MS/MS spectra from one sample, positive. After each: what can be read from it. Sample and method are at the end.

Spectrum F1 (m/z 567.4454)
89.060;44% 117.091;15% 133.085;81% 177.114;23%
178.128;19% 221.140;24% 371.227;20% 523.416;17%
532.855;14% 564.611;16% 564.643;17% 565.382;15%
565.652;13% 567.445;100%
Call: Tentative composition C30H63O9+. Retention 7.3 min.
Possible structures for C30H62O9 [M+H]+ (probability): 0.38 CCCCCCCCCCCCCCOCCOCCOCCOCCOCCOCCOCCOCCO; 0.03 CC(C)(C)OCCCCCCCCCCCCOCCOCCOCCOCCOCCOCCOCCO; 0.59 none of these
Assigned peaks: m/z 567.445 precursor; m/z 523.416 C28H59O8+; m/z 371.227 C16H35O9+; m/z 221.140 C10H21O5+; m/z 133.085 C6H13O3+; m/z 117.091 C6H13O2+; m/z 89.060 C4H9O2+

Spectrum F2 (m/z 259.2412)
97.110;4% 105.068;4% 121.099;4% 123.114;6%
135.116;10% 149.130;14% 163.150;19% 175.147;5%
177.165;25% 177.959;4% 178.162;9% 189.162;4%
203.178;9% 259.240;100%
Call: Ion formula C19H31+; adduct and structure open. A better scan would help confirm this. Retention 7.3 min.

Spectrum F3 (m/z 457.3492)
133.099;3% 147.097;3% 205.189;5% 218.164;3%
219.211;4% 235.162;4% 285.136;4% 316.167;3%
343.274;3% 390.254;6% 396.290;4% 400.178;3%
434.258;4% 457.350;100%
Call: Ion formula C24H50NaO6+; adduct and structure open. Another ion of the same compound would help confirm this. Retention 7.3 min.

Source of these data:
Mass spectrometer: maXis
Preparation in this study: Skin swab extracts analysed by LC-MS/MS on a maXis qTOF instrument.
This injection: run type: pooled QC
Project: skin swabs
